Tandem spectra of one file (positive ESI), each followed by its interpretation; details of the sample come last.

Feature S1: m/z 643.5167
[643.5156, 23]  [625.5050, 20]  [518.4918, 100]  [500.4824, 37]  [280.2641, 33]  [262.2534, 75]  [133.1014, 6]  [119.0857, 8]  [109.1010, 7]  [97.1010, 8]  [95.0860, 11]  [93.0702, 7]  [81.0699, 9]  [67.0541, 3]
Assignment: C36H72N2O5P+; most likely C36H71N2O5P as [M+H]+. No structure assigned. (p = 0.73). Eluted at 17.6 min.
Chance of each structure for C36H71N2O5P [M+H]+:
- CCCCCCCCCC=CCCC=CC(O)C(COP(=O)(O)CCN)NC(=O)CCCCCCCCCCCCCCC 57%
- other 43%
Fragment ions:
- 81.0699: C6H9+
- 93.0702: C7H9+
- 95.0860: C7H11+
- 97.1010: C7H13+
- 109.1010: C8H13+
- 119.0857: C9H11+
- 133.1014: C10H13+
- 262.2534: C18H32N+
- 280.2641: C18H34NO+
- 500.4824: C34H62NO+
- 518.4918: C34H64NO2+
- 625.5050: C36H70N2O4P+
- 643.5156: precursor

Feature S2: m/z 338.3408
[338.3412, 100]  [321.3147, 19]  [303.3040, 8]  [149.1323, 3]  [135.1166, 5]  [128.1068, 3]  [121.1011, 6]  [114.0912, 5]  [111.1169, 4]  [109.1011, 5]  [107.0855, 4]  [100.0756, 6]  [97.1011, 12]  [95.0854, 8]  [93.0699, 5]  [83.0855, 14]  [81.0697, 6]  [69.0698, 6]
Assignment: C22H44NO+; most likely C22H43NO as [M+H]+. No structure assigned. (p = 0.95). Eluted at 18.9 min.
Fragment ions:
- 69.0698: C5H9+
- 81.0697: C6H9+
- 83.0855: C6H11+
- 93.0699: C7H9+
- 95.0854: C7H11+
- 97.1011: C7H13+
- 100.0756: C5H10NO+
- 107.0855: C8H11+
- 109.1011: C8H13+
- 111.1169: C8H15+
- 114.0912: C6H12NO+
- 121.1011: C9H13+
- 128.1068: C7H14NO+
- 135.1166: C10H15+
- 149.1323: C11H17+
- 303.3040: C22H39+
- 321.3147: C22H41O+
- 338.3412: precursor

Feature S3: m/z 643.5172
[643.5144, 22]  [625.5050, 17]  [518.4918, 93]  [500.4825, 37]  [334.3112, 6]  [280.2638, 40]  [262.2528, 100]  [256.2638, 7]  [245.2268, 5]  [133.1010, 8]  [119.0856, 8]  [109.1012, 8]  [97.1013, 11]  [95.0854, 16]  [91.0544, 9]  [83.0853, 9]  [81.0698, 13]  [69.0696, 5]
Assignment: C36H72N2O5P+; most likely C36H71N2O5P as [M+H]+. No structure assigned. (p = 0.73). Eluted at 19.1 min.
Chance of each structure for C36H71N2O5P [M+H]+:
- CCCCCCCCCC=CCCC=CC(O)C(COP(=O)(O)CCN)NC(=O)CCCCCCCCCCCCCCC 57%
- other 43%
Fragment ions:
- 69.0696: C5H9+
- 81.0698: C6H9+
- 83.0853: C6H11+
- 91.0544: C7H7+
- 95.0854: C7H11+
- 97.1013: C7H13+
- 109.1012: C8H13+
- 119.0856: C9H11+
- 133.1010: C10H13+
- 245.2268: C18H29+
- 256.2638: C16H34NO+
- 262.2528: C18H32N+
- 280.2638: C18H34NO+
- 334.3112: C22H40NO+
- 500.4825: C34H62NO+
- 518.4918: C34H64NO2+
- 625.5050: C36H70N2O4P+
- 643.5144: precursor

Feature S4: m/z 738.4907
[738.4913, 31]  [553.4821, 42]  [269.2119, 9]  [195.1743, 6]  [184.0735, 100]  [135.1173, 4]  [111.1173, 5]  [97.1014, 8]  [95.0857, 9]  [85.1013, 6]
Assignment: Low-mass fragments fit 111.1173 C8H15+, 97.1014 C7H13+, 95.0857 C7H11+, 85.1013 C6H13+. Candidate ion formulas, none certain: C37H73NO11P+ (100% of fragment height). Eluted at 17.2 min.

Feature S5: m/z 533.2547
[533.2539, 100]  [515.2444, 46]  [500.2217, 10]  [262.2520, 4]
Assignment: C33H33N4O3+; most likely C33H32N4O3 as [M+H]+. No structure assigned. Likely class: Tetrapyrroles and derivatives. This scan alone may not settle the call. (p = 0.75). Eluted at 17.0 min.
Fragment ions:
- 500.2217: C32H28N4O2+•
- 515.2444: C33H31N4O2+
- 533.2539: precursor

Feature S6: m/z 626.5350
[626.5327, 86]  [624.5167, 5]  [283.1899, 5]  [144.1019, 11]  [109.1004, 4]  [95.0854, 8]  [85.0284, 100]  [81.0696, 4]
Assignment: Candidate ion formulas, none certain: C37H72NO6+ (83% of fragment height). Under C37H72NO6+: fragments: 283.1899 C16H27O4+, 95.0854 C7H11+, 85.0284 C4H5O2+. Eluted at 20.9 min.

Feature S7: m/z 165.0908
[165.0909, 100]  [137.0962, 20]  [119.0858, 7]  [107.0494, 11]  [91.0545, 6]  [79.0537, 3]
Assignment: C10H13O2+; most likely C10H12O2 as [M+H]+. No structure assigned. (p = 0.78). Eluted at 20.3 min.
Fragment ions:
- 79.0537: C6H7+
- 91.0545: C7H7+
- 107.0494: C7H7O+
- 119.0858: C9H11+
- 137.0962: C9H13O+
- 165.0909: precursor

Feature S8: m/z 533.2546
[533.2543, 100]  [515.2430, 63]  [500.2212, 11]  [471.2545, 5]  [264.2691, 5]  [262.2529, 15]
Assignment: C33H33N4O3+; most likely C33H32N4O3 as [M+H]+. No structure assigned. This scan alone may not settle the call. (p = 0.75). Eluted at 16.7 min.
Fragment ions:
- 471.2545: C32H31N4+
- 500.2212: C32H28N4O2+•
- 515.2430: C33H31N4O2+
- 533.2543: precursor

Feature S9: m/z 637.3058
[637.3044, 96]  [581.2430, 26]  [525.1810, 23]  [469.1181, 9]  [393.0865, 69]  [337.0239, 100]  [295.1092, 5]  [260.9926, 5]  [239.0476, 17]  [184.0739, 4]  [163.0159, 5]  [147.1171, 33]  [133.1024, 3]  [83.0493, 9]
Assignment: [M+H]+ of C33H50O8P2; best candidate, uncertain: CC(C)(C)c1ccc(OP2(=O)OCC3(CO2)COP(=O)(Oc2ccc(C(C)(C)C)cc2C(C)(C)C)OC3)c(C(C)(C)C)c1. (p = 0.63). Eluted at 16.5 min.
Chance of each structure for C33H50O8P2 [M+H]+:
- CC(C)(C)c1ccc(OP2(=O)OCC3(CO2)COP(=O)(Oc2ccc(C(C)(C)C)cc2C(C)(C)C)OC3)c(C(C)(C)C)c1 63%
- other 37%
Fragment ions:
- 83.0493: C5H7O+
- 147.1171: C11H15+
- 163.0159: C5H8O4P+
- 239.0476: C11H12O4P+
- 260.9926: C5H11O8P2+
- 337.0239: C11H15O8P2+
- 393.0865: C15H23O8P2+
- 469.1181: C21H27O8P2+
- 525.1810: C25H35O8P2+
- 581.2430: C29H43O8P2+
- 637.3044: precursor

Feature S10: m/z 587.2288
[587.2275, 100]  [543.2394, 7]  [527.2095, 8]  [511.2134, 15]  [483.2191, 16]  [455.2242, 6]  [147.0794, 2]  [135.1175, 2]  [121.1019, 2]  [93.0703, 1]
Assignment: Neutral losses: CO2 to 543.2394, C2H4O2 to 527.2095. Low-mass fragments fit 135.1175 C10H15+, 121.1019 C9H13+, 93.0703 C7H9+. Candidate ion formulas, none certain: C34H35O9+ (94% of fragment height); C25H40NaO14+ (100% of fragment height). Eluted at 16.9 min.

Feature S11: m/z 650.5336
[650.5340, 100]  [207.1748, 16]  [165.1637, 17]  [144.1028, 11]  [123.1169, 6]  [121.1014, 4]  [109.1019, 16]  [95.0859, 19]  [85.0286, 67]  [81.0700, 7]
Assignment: Candidate ion formulas, none certain: C39H72NO6+ (100% of fragment height). Under C39H72NO6+: peaks explained: 207.1748 C14H23O+, 165.1637 C12H21+, 123.1169 C9H15+, 121.1014 C9H13+, 109.1019 C8H13+, 95.0859 C7H11+, 85.0286 C4H5O2+, 81.0700 C6H9+. Eluted at 20.4 min.

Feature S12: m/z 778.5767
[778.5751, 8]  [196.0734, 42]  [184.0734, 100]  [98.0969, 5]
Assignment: C45H81NO7P+; most likely C45H80NO7P as [M+H]+. No structure assigned. (p = 0.77). Eluted at 18.7 min.
Fragment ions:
- 98.0969: C6H12N+
- 196.0734: C6H15NO4P+
- 778.5751: precursor

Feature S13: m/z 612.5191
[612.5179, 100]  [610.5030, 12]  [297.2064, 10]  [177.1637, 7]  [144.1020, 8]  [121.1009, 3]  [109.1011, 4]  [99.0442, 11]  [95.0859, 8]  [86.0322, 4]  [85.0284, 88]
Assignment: Candidate ion formulas, none certain: C36H70NO6+ (94% of fragment height). Under C36H70NO6+: assigned ions: 297.2064 C17H29O4+, 177.1637 C13H21+, 109.1011 C8H13+, 99.0442 C5H7O2+, 95.0859 C7H11+, 85.0284 C4H5O2+. Eluted at 20.3 min.

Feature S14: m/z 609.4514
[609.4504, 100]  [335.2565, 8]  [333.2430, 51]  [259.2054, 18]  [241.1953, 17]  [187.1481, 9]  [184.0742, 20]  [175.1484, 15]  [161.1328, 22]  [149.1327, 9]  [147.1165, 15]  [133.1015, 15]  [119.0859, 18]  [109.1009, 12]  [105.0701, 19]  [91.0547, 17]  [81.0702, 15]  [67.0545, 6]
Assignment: Candidate ion formulas, none certain: C39H61O5+ (93% of fragment height). Top candidate: [M+H]+ of C39H60O5. Under C39H61O5+: fragment formulas: 333.2430 C21H33O3+, 259.2054 C18H27O+, 241.1953 C18H25+, 187.1481 C14H19+, 175.1484 C13H19+, 161.1328 C12H17+, 149.1327 C11H17+, 147.1165 C11H15+, 133.1015 C10H13+, 119.0859 C9H11+, 109.1009 C8H13+, 105.0701 C8H9+, 91.0547 C7H7+, 81.0702 C6H9+, 67.0545 C5H7+. Eluted at 17.3 min.

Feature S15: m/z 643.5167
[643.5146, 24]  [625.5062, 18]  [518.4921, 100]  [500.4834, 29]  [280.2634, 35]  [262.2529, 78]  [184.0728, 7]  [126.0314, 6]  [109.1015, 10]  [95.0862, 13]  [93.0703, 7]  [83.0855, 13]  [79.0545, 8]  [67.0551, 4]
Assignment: C36H72N2O5P+; most likely C36H71N2O5P as [M+H]+. No structure assigned. (p = 0.72). Eluted at 16.9 min.
Chance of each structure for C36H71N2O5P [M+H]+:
- CCCCCCCCCC=CCCC=CC(O)C(COP(=O)(O)CCN)NC(=O)CCCCCCCCCCCCCCC 57%
- other 43%
Fragment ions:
- 67.0551: C5H7+
- 79.0545: C6H7+
- 83.0855: C6H11+
- 93.0703: C7H9+
- 95.0862: C7H11+
- 109.1015: C8H13+
- 126.0314: C2H9NO3P+
- 262.2529: C18H32N+
- 280.2634: C18H34NO+
- 500.4834: C34H62NO+
- 518.4921: C34H64NO2+
- 625.5062: C36H70N2O4P+
- 643.5146: precursor

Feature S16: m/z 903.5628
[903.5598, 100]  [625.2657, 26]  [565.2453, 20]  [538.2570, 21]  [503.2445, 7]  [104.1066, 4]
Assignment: C55H75N4O7+; most likely C55H74N4O7 as [M+H]+. No structure assigned. Likely class: Tetrapyrroles and derivatives. (p = 0.74). Eluted at 20.5 min.
Chance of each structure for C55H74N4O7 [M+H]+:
- C=Cc1c(C)c2cc3nc(c4c5nc(cc6[nH]c(cc1[nH]2)c(C)c6CC)C(C)=C5C(=O)OC4(O)C(=O)OC)C(CCC(=O)OCC=C(C)CCCC(C)CCCC(C)CCCC(C)C)C3C 59%
- other 41%
Fragment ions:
- 104.1066: C5H14NO+
- 565.2453: C33H33N4O5+
- 625.2657: C35H37N4O7+
- 903.5598: precursor

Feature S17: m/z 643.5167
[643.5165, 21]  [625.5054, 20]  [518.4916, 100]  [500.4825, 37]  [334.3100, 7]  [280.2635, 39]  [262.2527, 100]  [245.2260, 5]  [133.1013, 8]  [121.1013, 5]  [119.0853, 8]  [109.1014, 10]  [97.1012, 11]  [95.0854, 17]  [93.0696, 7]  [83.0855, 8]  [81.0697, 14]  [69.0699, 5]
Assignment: C36H72N2O5P+; most likely C36H71N2O5P as [M+H]+. No structure assigned. (p = 0.73). Eluted at 18.6 min.
Chance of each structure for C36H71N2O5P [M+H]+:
- CCCCCCCCCC=CCCC=CC(O)C(COP(=O)(O)CCN)NC(=O)CCCCCCCCCCCCCCC 57%
- other 43%
Fragment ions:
- 69.0699: C5H9+
- 81.0697: C6H9+
- 83.0855: C6H11+
- 93.0696: C7H9+
- 95.0854: C7H11+
- 97.1012: C7H13+
- 109.1014: C8H13+
- 119.0853: C9H11+
- 121.1013: C9H13+
- 133.1013: C10H13+
- 245.2260: C18H29+
- 262.2527: C18H32N+
- 280.2635: C18H34NO+
- 334.3100: C22H40NO+
- 500.4825: C34H62NO+
- 518.4916: C34H64NO2+
- 625.5054: C36H70N2O4P+
- 643.5165: precursor

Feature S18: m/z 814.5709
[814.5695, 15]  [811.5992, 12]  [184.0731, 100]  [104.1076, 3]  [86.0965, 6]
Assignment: Ion formula probably C46H82NNaO7P+. The call may need more than this one scan. (p = 0.52). Eluted at 19.2 min.
Fragment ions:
- 86.0965: C5H12N+
- 814.5695: precursor

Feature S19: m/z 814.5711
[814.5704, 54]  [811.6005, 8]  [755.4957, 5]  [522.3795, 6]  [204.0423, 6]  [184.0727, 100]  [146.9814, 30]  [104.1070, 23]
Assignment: Ion formula probably C46H82NNaO7P+. This scan alone may not settle the call. (p = 0.85). Eluted at 19.9 min.
Fragment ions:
- 104.1070: C5H14NO+
- 146.9814: C2H5NaO4P+
- 755.4957: C43H73NaO7P+
- 814.5704: precursor

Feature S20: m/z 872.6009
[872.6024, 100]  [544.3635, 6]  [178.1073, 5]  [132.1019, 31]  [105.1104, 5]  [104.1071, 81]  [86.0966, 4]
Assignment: Ion formula probably C54H82NO8+. Eluted at 20.6 min.
Fragment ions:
- 86.0966: C5H12N+
- 104.1071: C5H14NO+
- 132.1019: C6H14NO2+
- 178.1073: C7H16NO4+
- 544.3635: C32H50NO6+
- 872.6024: precursor

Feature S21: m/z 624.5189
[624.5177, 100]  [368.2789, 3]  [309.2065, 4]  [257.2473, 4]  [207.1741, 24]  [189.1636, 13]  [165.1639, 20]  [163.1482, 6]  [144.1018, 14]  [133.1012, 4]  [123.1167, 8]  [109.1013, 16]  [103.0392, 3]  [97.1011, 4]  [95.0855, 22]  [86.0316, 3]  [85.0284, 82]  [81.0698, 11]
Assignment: Candidate ion formulas, none certain: C37H70NO6+ (97% of fragment height). Under C37H70NO6+: peaks explained: 368.2789 C21H38NO4+, 309.2065 C18H29O4+, 257.2473 C16H33O2+, 207.1741 C14H23O+, 189.1636 C14H21+, 165.1639 C12H21+, 163.1482 C12H19+, 133.1012 C10H13+, 123.1167 C9H15+, 109.1013 C8H13+, 97.1011 C7H13+, 95.0855 C7H11+, 85.0284 C4H5O2+, 81.0698 C6H9+. Eluted at 20.5 min.

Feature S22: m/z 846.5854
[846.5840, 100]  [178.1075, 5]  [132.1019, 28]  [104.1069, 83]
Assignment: Ion formula probably C52H80NO8+. Eluted at 20.5 min.
Fragment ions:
- 104.1069: C5H14NO+
- 132.1019: C6H14NO2+
- 178.1075: C7H16NO4+
- 846.5840: precursor

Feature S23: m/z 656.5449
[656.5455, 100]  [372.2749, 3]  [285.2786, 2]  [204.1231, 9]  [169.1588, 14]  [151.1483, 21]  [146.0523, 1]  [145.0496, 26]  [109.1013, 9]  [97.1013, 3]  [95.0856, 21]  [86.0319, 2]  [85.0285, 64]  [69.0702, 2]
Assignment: Low-mass fragments fit 151.1483 C11H19+, 109.1013 C8H13+, 95.0856 C7H11+, 85.0285 C4H5O2+. Eluted at 20.6 min.

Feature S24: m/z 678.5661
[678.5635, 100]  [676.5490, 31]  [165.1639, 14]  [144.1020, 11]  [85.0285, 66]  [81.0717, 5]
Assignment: C41H76NO6+; most likely C41H76NO6 as [M]+. No structure assigned. (p = 0.79). Eluted at 20.9 min.
Fragment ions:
- 85.0285: C4H5O2+
- 144.1020: C7H14NO2+
- 165.1639: C12H21+
- 678.5635: precursor

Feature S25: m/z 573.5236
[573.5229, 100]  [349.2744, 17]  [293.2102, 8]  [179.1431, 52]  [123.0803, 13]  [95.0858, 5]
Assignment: Candidate ion formulas, none certain: C38H69O3+ (100% of fragment height). Top candidate: [M+H]+ of C38H68O3. Under C38H69O3+: main product ions: 349.2744 C22H37O3+, 293.2102 C18H29O3+, 179.1431 C12H19O+, 123.0803 C8H11O+, 95.0858 C7H11+. Eluted at 21.0 min.

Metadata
Organism: Orbicella faveolata
Mass spectrometer: impact II
Preparation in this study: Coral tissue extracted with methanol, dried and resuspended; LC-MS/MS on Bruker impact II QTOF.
Run details: setting: Looe; material: coral tissue extract; time: Summer; health: healthy (SCTLD absent)
Project: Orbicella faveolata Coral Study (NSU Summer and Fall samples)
